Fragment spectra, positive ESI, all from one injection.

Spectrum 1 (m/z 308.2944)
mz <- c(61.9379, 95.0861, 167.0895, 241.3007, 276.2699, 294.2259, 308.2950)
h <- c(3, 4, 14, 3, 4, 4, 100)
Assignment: Tentative composition C20H38NO+. This scan alone may not settle the call. Elutes at 6.4 min.

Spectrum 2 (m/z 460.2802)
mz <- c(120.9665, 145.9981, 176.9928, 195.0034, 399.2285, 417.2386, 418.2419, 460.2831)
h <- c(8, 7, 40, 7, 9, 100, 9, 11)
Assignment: A weak lead: LPE O-16:1, C21H44NO6P, [M+Na]+. Elutes at 6.4 min.
Assigned peaks: 145.9981 C2H6NNaO3P+; 176.9928 C3H7NaO5P+; 195.0034 C3H9NaO6P+; 399.2285 C19H37NaO5P+ (loss of C2H7NO); 417.2386 C19H39NaO6P+ (loss of C2H5N); 460.2831 C21H44NNaO6P+ precursor

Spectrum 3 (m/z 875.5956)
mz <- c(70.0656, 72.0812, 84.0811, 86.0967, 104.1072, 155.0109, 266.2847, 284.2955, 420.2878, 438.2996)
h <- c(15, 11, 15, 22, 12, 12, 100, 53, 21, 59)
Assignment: The ion at 438.2996 would be the monomer if this is a proton-bound dimer. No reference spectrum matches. No formula scored well. Small ions: 104.1072 C5H14NO+, 86.0967 C5H12N+, 84.0811 C5H10N+, 72.0812 C4H10N+, 70.0656 C4H8N+. Elutes at 6.4 min.

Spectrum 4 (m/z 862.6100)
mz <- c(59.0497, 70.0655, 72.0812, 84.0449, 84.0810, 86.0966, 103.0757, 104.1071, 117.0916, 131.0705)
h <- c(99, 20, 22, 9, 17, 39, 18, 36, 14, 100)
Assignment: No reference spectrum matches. No formula scored well. Small ions: 131.0705 C6H11O3+, 117.0916 C6H13O2+, 104.1071 C5H14NO+, 103.0757 C5H11O2+, 86.0966 C5H12N+, 84.0810 C5H10N+, 84.0449 C4H6NO+, 72.0812 C4H10N+, 70.0655 C4H8N+, 59.0497 C3H7O+. Elutes at 6.4 min.

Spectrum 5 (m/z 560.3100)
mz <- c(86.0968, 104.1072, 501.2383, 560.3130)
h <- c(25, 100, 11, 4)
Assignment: Probably LPC 18:1, C26H52NO7P, as [M+K]+. Elutes at 6.4 min.
Assigned peaks: 86.0968 C5H12N+; 104.1072 C5H14NO+; 501.2383 C23H43KO7P+ (loss of C3H9N); 560.3130 C26H52KNO7P+ precursor

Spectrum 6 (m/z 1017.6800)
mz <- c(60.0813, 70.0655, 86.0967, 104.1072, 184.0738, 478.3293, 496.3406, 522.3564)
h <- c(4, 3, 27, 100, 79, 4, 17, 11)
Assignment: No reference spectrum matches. No formula scored well. Small ions: 104.1072 C5H14NO+, 86.0967 C5H12N+. Elutes at 6.4 min.

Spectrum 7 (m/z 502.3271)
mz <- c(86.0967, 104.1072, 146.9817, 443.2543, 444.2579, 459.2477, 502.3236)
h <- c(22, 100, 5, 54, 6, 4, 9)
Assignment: C24H50NNaO6P+; most likely C24H50NO6P as [M+Na]+. No structure assigned. Likely class: Glycerophospholipids. Elutes at 6.4 min.
Assigned peaks: 86.0967 C5H12N+; 104.1072 C5H14NO+; 146.9817 C2H5NaO4P+; 443.2543 C21H41NaO6P+ (loss of C3H9N); 502.3236 C24H50NNaO6P+ precursor

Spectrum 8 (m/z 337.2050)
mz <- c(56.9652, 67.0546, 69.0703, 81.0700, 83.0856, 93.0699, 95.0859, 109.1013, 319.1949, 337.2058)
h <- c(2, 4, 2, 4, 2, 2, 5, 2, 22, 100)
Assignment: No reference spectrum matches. Ranked ion formulas (unconfirmed): C16H33O5S+ 0.20. Losses from the precursor: H2O to 319.1949. Small ions: 109.1013 C8H13+, 95.0859 C7H11+, 93.0699 C7H9+, 83.0856 C6H11+, 81.0700 C6H9+, 69.0703 C5H9+, 67.0546 C5H7+. Elutes at 6.4 min.

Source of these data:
Source: Mus musculus
Mass spectrometer: Q Exactive
Run details: extract: methanol-water (1:1); material: caecum; method: reverse phase C18, positive ESI, Q Exactive
Title: ABX 3D Mouse Plates 1-16
